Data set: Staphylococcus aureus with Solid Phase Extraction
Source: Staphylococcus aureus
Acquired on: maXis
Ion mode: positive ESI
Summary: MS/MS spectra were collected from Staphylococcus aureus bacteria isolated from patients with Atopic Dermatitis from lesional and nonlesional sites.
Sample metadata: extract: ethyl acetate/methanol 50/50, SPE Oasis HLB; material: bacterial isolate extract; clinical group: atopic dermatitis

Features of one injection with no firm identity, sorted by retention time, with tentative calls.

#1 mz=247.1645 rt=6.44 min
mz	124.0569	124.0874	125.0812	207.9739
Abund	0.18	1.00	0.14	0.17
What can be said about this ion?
Tentative composition C12H19N6+. A better scan would help confirm this. Confidence 0.83.
Annotated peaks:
125.0812: C5H9N4+
124.0874: C6H10N3+

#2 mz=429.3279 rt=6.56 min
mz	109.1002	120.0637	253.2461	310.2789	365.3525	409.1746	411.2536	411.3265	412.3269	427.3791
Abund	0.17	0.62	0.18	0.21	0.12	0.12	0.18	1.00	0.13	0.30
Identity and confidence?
Tentative composition C23H45N2O5+. A better scan would help confirm this. Much of the strong signal is not assigned to this ion.

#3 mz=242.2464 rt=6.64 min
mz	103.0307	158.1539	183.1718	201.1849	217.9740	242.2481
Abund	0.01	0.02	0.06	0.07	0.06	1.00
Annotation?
Tentative composition C15H32NO+. A better scan would help confirm this.

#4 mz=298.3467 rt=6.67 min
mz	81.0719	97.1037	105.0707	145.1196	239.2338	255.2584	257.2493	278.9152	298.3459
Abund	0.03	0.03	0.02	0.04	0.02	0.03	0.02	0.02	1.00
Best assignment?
Tentative composition C20H44N+. A better scan would help confirm this.

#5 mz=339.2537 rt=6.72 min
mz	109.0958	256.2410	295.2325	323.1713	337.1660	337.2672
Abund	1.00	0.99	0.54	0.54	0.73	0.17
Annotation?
Tentative composition C18H36NaO4+. This ion alone may not settle the call.

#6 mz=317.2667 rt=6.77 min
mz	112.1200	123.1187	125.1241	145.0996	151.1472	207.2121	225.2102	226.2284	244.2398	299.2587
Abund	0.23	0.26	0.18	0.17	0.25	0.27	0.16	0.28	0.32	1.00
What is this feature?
Tentative composition C18H37O4+. Confidence 0.55.
Annotated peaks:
299.2587: C18H35O3+
207.2121: C15H27+
151.1472: C11H19+
145.0996: C11H13+

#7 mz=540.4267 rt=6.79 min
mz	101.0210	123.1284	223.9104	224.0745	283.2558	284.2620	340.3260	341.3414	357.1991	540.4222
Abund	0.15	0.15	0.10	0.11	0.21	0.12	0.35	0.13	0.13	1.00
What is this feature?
Tentative composition C31H58NO6+. A better scan would help confirm this.

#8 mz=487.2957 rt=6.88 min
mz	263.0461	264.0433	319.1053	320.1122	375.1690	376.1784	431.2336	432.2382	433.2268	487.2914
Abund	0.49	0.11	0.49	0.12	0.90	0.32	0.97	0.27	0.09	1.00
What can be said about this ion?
[M+H]+ of C29H43O4P; best candidate, uncertain: CC(C)(C)c1cc2c(c(C(C)(C)C)c1)OP(=O)(O)Oc1c(cc(C(C)(C)C)cc1C(C)(C)C)C2. Confidence 0.55.
Annotated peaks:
487.2914: C29H44O4P+ precursor
431.2336: C25H36O4P+
375.1690: C21H28O4P+
319.1053: C17H20O4P+
Ranked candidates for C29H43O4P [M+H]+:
CC(C)(C)c1cc2c(c(C(C)(C)C)c1)OP(=O)(O)Oc1c(cc(C(C)(C)C)cc1C(C)(C)C)C2 (55%)
COP1(=O)Oc2c(cc(C(C)(C)C)cc2C(C)(C)C)-c2cc(C(C)(C)C)cc(C(C)(C)C)c2O1 (3%)
CC(C)(C)c1cc(C(C)(C)C)c2cc1Cc1cc(c(C(C)(C)C)cc1C(C)(C)C)OP(=O)(O)O2 (3%)
not listed (39%)

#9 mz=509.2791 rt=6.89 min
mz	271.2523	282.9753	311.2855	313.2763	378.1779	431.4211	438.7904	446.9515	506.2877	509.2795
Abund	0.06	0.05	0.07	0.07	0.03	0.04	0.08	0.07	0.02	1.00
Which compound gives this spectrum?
Tentative composition C29H43NaO4P+. This ion alone may not settle the call.

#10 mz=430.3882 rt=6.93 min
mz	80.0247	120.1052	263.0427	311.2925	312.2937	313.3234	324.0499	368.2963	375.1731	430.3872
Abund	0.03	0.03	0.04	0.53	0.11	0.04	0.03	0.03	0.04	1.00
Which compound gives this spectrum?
Tentative composition C25H52NO4+. A better scan would help confirm this. Confidence 0.72.
Annotated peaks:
430.3872: C25H52NO4+ precursor
311.2925: C20H39O2+

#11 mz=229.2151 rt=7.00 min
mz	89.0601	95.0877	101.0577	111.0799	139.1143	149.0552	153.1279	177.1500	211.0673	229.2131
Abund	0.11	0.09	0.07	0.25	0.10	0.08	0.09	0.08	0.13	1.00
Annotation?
Ion C14H29O2+, likely [M+H]+ of C14H28O2; structure open.

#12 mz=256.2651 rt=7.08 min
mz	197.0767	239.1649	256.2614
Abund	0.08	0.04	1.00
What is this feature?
Tentative composition C16H34NO+. A better scan would help confirm this.

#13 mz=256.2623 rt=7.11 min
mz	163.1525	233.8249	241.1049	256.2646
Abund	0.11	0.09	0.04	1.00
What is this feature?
Tentative composition C16H34NO+. A better scan would help confirm this.

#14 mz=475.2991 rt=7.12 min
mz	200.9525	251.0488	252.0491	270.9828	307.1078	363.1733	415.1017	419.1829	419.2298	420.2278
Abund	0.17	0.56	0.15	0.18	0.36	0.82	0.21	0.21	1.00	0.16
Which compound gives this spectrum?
Tentative composition C28H44O4P+.

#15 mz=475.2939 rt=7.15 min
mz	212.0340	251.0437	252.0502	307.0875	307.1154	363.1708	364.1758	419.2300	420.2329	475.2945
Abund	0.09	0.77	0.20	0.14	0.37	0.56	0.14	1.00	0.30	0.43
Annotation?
Tentative composition C28H44O4P+. A better scan would help confirm this. Confidence 0.80.
Annotated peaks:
475.2945: C28H44O4P+ precursor
419.2300: C24H36O4P+
363.1708: C20H28O4P+
251.0437: C12H12O4P+
Ranked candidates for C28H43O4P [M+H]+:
bis(2,4-ditert-butylphenyl) hydrogen phosphate, CC(C)(C)c1ccc(OP(=O)(O)Oc2ccc(C(C)(C)C)cc2C(C)(C)C)c(C(C)(C)C)c1 (8%)
CC(C)(C)CC(C)(C)c1ccc(OP(=O)(O)Oc2ccc(C(C)(C)CC(C)(C)C)cc2)cc1 (6%)
not listed (86%)

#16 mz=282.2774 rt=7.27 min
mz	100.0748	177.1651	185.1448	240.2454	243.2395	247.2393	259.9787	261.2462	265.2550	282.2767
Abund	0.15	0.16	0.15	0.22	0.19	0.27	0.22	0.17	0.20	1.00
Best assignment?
Tentative composition C18H36NO+.

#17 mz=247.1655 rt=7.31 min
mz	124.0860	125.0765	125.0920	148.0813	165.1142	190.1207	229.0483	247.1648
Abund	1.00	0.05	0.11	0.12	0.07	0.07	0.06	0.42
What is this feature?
Tentative composition C12H19N6+. Confidence 0.74.
Annotated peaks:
247.1648: C12H19N6+ precursor
165.1142: C8H13N4+
124.0860: C6H10N3+

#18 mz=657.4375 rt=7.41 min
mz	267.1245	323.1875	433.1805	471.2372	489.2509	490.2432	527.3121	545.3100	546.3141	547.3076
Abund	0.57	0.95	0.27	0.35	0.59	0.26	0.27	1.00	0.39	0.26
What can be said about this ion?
[M+H]+ of C39H60O8; best candidate, uncertain: CC(C)(C)c1cc(CCC(=O)OCC(CO)(CO)COC(=O)CCc2cc(C(C)(C)C)c(O)c(C(C)(C)C)c2)cc(C(C)(C)C)c1O. A better scan would help confirm this. Confidence 0.52.
Annotated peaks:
545.3100: C31H45O8+
489.2509: C27H37O8+
471.2372: C27H35O7+
433.1805: C23H29O8+
323.1875: C18H27O5+
267.1245: C14H19O5+
Ranked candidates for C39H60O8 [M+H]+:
CC(C)(C)c1cc(CCC(=O)OCC(CO)(CO)COC(=O)CCc2cc(C(C)(C)C)c(O)c(C(C)(C)C)c2)cc(C(C)(C)C)c1O (52%)
CC(C)(C)c1cc(CCC(=O)OCC(C)(COC(=O)CCc2cc(C(C)(C)C)c(O)c(C(C)(C)C)c2)C(O)O)cc(C(C)(C)C)c1O (3%)
not listed (45%)

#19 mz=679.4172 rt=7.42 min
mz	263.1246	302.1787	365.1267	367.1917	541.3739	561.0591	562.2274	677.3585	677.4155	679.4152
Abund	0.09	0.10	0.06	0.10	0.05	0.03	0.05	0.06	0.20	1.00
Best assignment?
Tentative composition C39H60NaO8+. This ion alone may not settle the call.

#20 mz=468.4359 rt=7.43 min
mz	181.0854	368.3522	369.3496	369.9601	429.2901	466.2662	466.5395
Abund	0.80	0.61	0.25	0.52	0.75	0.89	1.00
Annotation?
Tentative composition C29H58NO3+. A better scan would help confirm this.

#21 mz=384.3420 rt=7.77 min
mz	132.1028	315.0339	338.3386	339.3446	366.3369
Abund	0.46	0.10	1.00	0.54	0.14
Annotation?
Ion C23H46NO3+, likely [M+H]+ of C23H45NO3; structure open. A better scan would help confirm this. Confidence 0.74.
Annotated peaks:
366.3369: C23H44NO2+
338.3386: C22H44NO+
132.1028: C6H14NO2+

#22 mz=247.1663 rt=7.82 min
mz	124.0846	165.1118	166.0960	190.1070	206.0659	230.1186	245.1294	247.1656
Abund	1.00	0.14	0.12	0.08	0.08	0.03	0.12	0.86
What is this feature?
Composition C12H19N6+; not identified further. A better scan would help confirm this. Confidence 0.95.
Annotated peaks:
247.1656: C12H19N6+ precursor
190.1070: C9H12N5+
165.1118: C8H13N4+
124.0846: C6H10N3+

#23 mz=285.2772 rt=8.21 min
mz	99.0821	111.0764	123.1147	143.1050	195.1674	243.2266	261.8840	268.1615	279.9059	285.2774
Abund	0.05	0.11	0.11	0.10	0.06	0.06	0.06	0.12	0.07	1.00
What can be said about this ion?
Tentative composition C18H37O2+. A better scan would help confirm this.

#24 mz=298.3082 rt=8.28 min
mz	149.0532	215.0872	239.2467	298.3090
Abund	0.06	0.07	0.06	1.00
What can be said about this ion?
Tentative composition C19H40NO+.

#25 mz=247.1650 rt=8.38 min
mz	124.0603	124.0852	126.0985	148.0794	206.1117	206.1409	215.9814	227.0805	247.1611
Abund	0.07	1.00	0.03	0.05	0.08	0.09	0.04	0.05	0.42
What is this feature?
Composition C12H19N6+; not identified further. A better scan would help confirm this. Confidence 0.93.
Annotated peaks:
206.1409: C10H16N5+
124.0852: C6H10N3+

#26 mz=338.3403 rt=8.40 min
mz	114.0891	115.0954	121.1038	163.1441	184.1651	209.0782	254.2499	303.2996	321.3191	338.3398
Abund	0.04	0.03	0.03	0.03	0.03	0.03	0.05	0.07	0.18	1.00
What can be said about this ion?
Tentative composition C22H44NO+.

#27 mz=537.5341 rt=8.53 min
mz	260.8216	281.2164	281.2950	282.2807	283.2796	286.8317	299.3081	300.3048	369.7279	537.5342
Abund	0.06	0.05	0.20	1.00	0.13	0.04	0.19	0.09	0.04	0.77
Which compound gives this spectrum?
Ion C34H69N2O2+, likely [M+H]+ of C34H68N2O2; structure open. A better scan would help confirm this. Confidence 0.93.
Annotated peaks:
537.5342: C34H69N2O2+ precursor
282.2807: C18H36NO+
281.2950: C18H37N2+
Ranked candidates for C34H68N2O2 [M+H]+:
N-[2-(hexadecanoylamino)ethyl]hexadecanamide, CCCCCCCCCCCCCCCC(=O)NCCNC(=O)CCCCCCCCCCCCCCC (45%)
not listed (55%)

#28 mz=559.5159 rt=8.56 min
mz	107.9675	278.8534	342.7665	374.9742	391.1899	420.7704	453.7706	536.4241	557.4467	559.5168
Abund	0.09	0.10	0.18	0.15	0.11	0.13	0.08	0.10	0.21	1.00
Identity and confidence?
Tentative composition C34H68N2NaO2+. This ion alone may not settle the call.

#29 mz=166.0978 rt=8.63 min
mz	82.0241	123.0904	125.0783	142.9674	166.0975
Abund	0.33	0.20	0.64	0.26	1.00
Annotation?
Tentative composition C8H12N3O+. A better scan would help confirm this.

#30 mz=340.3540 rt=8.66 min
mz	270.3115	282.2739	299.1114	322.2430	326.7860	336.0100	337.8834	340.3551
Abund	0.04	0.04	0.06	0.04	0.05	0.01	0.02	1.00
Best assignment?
Tentative composition C22H46NO+. A better scan would help confirm this.

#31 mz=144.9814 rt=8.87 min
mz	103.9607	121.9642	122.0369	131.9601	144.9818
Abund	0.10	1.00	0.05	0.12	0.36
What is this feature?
Tentative composition C2H7ClO3P+. Much of the strong signal is not assigned to this ion.

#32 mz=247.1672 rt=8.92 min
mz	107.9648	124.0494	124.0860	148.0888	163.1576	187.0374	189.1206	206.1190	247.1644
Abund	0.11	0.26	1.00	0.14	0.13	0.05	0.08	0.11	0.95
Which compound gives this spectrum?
Tentative composition C12H19N6+. A better scan would help confirm this. Confidence 0.90.
Annotated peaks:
247.1644: C12H19N6+ precursor
124.0860: C6H10N3+

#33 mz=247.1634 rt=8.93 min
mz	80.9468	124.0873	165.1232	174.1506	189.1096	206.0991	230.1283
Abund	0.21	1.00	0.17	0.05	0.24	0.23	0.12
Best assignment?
Tentative composition C12H19N6+. A better scan would help confirm this. Confidence 0.88.
Annotated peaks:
124.0873: C6H10N3+

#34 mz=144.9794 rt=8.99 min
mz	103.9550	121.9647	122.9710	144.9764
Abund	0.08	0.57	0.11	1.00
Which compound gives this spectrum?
Reads as inorganic or metal-containing ion. Confidence 0.80.
